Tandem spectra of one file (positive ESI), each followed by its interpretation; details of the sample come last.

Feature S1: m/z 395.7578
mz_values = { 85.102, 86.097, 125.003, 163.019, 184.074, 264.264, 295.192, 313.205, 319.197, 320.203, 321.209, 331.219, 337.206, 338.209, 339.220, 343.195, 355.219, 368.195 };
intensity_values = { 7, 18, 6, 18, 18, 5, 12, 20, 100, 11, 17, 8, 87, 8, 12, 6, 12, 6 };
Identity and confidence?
Small ions: 86.097 C5H12N+, 85.102 C6H13+. No confident formula. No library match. Elutes at 440 s.

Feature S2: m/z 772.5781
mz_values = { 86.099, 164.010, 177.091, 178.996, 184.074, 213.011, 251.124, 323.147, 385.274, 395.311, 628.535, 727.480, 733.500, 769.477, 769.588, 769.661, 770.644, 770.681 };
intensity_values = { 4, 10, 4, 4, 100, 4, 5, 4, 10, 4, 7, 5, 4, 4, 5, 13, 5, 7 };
annotation = ["", "", "", "", "", "", "", "", "", "", "C40H70NO4+ (C3H13O4P lost)", "", "", "", "", "", "", ""]
Best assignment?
Ion formula probably C43H83NO8P+. Elutes at 644 s.

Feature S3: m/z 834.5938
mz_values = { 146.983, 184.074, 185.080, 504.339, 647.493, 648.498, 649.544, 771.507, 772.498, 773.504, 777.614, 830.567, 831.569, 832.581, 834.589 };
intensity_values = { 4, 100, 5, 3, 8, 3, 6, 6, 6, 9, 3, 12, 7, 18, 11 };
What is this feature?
Likely the lipid PC 40:6 (C48H84NO8P, [M+H]+). Elutes at 630 s.

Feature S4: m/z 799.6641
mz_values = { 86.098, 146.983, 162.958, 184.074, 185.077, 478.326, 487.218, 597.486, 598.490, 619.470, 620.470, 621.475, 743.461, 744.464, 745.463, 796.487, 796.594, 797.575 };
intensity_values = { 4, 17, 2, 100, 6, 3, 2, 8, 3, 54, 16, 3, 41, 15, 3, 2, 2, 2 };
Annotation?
Lipid SM 41:2;O2 (C46H91N2O6P, [M+H]+); chains and positions are not fixed. Some main peaks are unassigned, so the spectrum may be mixed. Elutes at 504 s.

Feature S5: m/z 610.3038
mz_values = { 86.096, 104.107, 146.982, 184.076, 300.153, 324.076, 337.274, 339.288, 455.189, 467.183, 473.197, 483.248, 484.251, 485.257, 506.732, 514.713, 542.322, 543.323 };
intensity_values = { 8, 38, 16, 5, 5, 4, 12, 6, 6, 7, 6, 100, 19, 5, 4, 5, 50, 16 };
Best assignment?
Small ions: 104.107 C5H14NO+, 86.096 C5H12N+. No confident formula. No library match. Elutes at 376 s.

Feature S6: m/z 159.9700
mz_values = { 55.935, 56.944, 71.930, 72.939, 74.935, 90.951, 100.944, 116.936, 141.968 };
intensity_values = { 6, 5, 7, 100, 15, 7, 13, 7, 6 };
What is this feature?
Likely inorganic or metal-containing ion. Elutes at 746 s.

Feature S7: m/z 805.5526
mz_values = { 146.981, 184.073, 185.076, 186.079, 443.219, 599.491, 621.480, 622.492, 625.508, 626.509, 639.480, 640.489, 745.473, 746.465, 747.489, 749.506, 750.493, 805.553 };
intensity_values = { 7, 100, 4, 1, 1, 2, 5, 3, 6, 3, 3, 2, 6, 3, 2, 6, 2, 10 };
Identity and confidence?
Ion formula probably C46H79NO8P+. What was isolated is the M+1 isotope of that ion. Elutes at 665 s.

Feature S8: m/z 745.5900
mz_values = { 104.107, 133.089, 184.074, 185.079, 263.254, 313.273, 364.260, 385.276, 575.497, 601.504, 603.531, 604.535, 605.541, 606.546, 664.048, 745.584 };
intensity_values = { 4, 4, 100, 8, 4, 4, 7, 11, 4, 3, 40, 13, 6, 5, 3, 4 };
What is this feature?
Likely formula C41H81N2O7P ([M+H]+, ion C41H82N2O7P+). Elutes at 436 s.

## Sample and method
Species: Homo sapiens
Mass spectrometer: maXis
Clinical group: inflammatory bowel disease
Material: blood serum
Data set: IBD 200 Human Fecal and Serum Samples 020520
Keywords: human, fecal, IBD
